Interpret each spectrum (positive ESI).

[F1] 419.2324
Big peaks, >50%: 251.0460 [C12H12O4P+ loss of C12H24]	307.1083 [C16H20O4P+ loss of C8H16]
Mid-size peaks, 15-50%: 363.1709 [C20H28O4P+ loss of C4H8]
Small peaks, <15%: 123.0799 [C8H11O+]	163.0142	360.8372	387.2534
What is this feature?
Tentatively CC(C)(C)c1ccc(OP(=O)(O)Oc2ccccc2C(C)(C)C)c(C(C)(C)C)c1 or a related isomer (C24H35O4P, [M+H]+). Class: Organic phosphoric acids and derivatives. Confidence 0.50. RT 19.6 min.
Structure candidates for C24H35O4P [M+H]+, most likely first: CC(C)(C)c1ccc(OP(=O)(O)Oc2ccccc2C(C)(C)C)c(C(C)(C)C)c1: 0.13; CC(C)(C)c1ccc(OP(=O)(O)Oc2ccc(C(C)(C)C)cc2C(C)(C)C)cc1 (in silico): 0.05; other: 0.82

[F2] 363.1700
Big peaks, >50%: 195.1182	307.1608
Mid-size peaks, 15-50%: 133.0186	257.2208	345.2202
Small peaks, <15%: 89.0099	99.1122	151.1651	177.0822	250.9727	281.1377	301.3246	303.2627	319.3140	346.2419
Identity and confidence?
Ion formula probably C20H28O4P+. A better scan would help confirm this. Some main peaks are unassigned, so the spectrum may be mixed. RT 19.8 min.

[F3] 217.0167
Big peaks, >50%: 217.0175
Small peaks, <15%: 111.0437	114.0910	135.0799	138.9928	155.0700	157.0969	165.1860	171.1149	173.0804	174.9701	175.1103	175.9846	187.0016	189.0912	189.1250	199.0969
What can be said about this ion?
Low-mass fragments fit 111.0437 C6H7O2+. No confident formula. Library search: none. RT 19.8 min.

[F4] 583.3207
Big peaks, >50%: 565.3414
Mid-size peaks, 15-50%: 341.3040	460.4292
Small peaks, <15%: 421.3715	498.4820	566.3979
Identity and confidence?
Ion formula probably C27H52O11P+. A better scan would help confirm this. Some main peaks are unassigned, so the spectrum may be mixed. RT 20.0 min.

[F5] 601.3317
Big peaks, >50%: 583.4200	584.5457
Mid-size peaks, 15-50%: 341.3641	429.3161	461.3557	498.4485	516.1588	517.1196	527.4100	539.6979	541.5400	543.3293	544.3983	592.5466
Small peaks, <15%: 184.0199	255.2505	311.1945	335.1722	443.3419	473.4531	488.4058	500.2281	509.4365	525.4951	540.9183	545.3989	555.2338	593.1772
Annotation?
Ion formula probably C27H54O12P+. A better scan would help confirm this. Some main peaks are unassigned, so the spectrum may be mixed. RT 20.0 min.

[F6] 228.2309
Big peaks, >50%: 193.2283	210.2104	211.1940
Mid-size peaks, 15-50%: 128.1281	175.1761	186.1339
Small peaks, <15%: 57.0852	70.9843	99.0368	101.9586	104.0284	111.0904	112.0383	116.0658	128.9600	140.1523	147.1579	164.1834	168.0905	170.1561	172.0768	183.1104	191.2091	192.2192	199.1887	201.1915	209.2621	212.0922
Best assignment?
Ion formula probably C14H30NO+. Some main peaks are unassigned, so the spectrum may be mixed. RT 20.1 min.

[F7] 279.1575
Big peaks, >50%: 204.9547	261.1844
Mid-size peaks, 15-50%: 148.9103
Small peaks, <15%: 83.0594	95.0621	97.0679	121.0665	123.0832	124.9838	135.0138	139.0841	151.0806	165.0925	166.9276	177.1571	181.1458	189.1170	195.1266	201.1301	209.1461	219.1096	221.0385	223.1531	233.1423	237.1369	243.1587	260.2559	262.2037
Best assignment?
The ion is C16H23O4+. A better scan would help confirm this. Some main peaks are unassigned, so the spectrum may be mixed. RT 20.1 min.

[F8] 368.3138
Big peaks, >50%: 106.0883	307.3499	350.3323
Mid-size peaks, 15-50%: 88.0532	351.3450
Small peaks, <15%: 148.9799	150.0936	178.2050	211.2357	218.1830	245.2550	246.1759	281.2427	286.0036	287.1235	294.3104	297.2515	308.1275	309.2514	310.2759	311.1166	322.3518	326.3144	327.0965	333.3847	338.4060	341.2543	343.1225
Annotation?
The ion is C22H42NO3+. A better scan would help confirm this. Some main peaks are unassigned, so the spectrum may be mixed. RT 20.3 min.

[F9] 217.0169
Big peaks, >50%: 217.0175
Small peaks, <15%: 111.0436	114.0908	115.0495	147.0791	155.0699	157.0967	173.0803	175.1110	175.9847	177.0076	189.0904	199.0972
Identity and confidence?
Low-mass fragments fit 111.0436 C6H7O2+. No confident formula. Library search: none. RT 20.8 min.

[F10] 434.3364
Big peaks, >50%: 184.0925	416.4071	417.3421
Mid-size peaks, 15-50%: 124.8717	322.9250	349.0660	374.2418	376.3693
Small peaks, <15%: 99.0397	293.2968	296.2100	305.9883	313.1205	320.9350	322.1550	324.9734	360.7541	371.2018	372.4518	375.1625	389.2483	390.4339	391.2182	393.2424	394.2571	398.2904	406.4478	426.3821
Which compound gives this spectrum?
The ion is C23H49NO4P+. A better scan would help confirm this. RT 20.9 min.

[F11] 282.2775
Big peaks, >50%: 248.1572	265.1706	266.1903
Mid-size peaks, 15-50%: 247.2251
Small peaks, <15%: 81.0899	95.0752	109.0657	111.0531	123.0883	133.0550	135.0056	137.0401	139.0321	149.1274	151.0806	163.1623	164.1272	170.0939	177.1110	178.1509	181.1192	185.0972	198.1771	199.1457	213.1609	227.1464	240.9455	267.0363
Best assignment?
Ion formula probably C18H36NO+. Some main peaks are unassigned, so the spectrum may be mixed. RT 20.9 min.

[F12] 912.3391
Big peaks, >50%: 149.0229 [C8H5O3+]
Mid-size peaks, 15-50%: 193.0489 [C10H9O4+]	199.0749 [C13H11O2+]	217.0850 [C13H13O3+]	235.0959 [C13H15O4+]	341.0648 [C18H13O7+]	383.1118 [C21H19O7+]	401.1221 [C21H21O8+]	427.1357 [C23H23O8+]
Small peaks, <15%: 106.8495	136.8899	188.2413	210.1367	261.1127	269.7601	271.7505	297.0390 [C16H9O6+]	321.3061	359.0768	435.1083	463.2148 [C21H35O11+]	470.0977	481.5619	534.9973	657.8818	777.4683	825.5291	895.3701
Identity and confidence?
Ion C49H54NO16+, likely [M+NH4]+ of C49H50O16; structure open. Confidence 0.83. RT 21.0 min.

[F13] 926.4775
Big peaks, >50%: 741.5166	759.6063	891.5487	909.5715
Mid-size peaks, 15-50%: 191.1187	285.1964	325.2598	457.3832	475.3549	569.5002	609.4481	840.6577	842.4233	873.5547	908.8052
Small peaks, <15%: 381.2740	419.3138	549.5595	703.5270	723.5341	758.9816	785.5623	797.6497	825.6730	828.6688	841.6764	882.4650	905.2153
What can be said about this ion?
The ion is C57H68NO10+. A better scan would help confirm this. Some main peaks are unassigned, so the spectrum may be mixed. RT 21.0 min.

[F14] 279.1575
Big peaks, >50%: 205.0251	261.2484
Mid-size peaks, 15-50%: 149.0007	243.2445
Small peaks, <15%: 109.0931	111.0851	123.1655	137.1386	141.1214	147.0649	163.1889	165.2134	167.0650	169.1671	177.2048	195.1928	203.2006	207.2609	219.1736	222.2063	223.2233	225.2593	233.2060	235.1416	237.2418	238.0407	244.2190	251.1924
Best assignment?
The ion is C16H23O4+. A better scan would help confirm this. Some main peaks are unassigned, so the spectrum may be mixed. RT 21.1 min.

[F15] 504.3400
Big peaks, >50%: 445.2669 [C21H43NaO6P+ loss of C3H9N]
Mid-size peaks, 15-50%: 104.1065 [C5H14NO+]
Small peaks, <15%: 504.3404 [precursor]
Which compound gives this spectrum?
Tentatively the lipid LPC O-16:0 (C24H52NO6P, [M+Na]+). Confidence 0.63. RT 21.2 min.

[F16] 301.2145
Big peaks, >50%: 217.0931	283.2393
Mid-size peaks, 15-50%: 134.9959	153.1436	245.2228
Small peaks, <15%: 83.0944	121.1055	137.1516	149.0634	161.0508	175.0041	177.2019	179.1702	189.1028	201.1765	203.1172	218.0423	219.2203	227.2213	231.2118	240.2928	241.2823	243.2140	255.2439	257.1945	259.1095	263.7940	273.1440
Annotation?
The ion is C20H29O2+. A better scan would help confirm this. Some main peaks are unassigned, so the spectrum may be mixed. RT 21.2 min.

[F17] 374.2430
Big peaks, >50%: 245.0931 [C12H18ClO3+ loss of C8H19N]
Mid-size peaks, 15-50%: 107.0253 [C4H8ClO+]	121.0644 [C8H9O+]	151.0517 [C6H12ClO2+]	165.0905 [C10H13O2+]
Small peaks, <15%: 167.9927	283.2615	284.2654
Annotation?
Ion C20H37ClNO3+, likely [M+NH4]+ of C20H33ClO3; structure open. Confidence 0.75. RT 21.4 min.
Structure candidates for C20H33ClO3 [M+NH4]+, most likely first: CC(C)(C)CC(C)(C)c1ccc(OCCOCCOCCCl)cc1: 0.25; other: 0.75

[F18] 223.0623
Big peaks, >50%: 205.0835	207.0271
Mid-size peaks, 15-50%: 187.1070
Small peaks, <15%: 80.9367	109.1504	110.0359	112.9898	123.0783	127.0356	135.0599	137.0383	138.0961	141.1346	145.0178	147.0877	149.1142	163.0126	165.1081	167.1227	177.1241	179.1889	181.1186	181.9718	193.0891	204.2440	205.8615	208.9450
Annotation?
Likely siloxane background ion. A better scan would help confirm this. Confidence 0.93. RT 21.4 min.

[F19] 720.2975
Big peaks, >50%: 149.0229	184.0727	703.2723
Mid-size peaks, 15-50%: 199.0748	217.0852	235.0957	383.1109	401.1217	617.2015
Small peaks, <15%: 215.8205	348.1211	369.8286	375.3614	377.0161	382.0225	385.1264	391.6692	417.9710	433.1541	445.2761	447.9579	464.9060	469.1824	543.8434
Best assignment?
Mass differences fit NH3 to 703.2723. Ranked ion formulas (unconfirmed): C39H46NO12+ (81% of fragment height). Top candidate: [M+NH4]+ of C39H42O12. Under C39H46NO12+: main product ions: 703.2723 C39H43O12+, 617.2015 C34H33O11+, 469.1824 C26H29O8+, 401.1217 C21H21O8+, 385.1264 C21H21O7+, 383.1109 C21H19O7+, 235.0957 C13H15O4+, 217.0852 C13H13O3+, 199.0748 C13H11O2+, 149.0229 C8H5O3+. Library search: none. RT 21.5 min.

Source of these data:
Organism or sample type: Homo sapiens
Instrument: LTQ Orbitrap Velos
Preparation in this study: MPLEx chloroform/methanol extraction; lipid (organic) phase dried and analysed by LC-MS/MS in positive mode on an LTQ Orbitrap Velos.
Treatment: MERS-CoV delta35 mutant infection
Method: lipidomics, positive mode
Material: Calu-3 2B4 cells
Time: 0 hours
Dataset: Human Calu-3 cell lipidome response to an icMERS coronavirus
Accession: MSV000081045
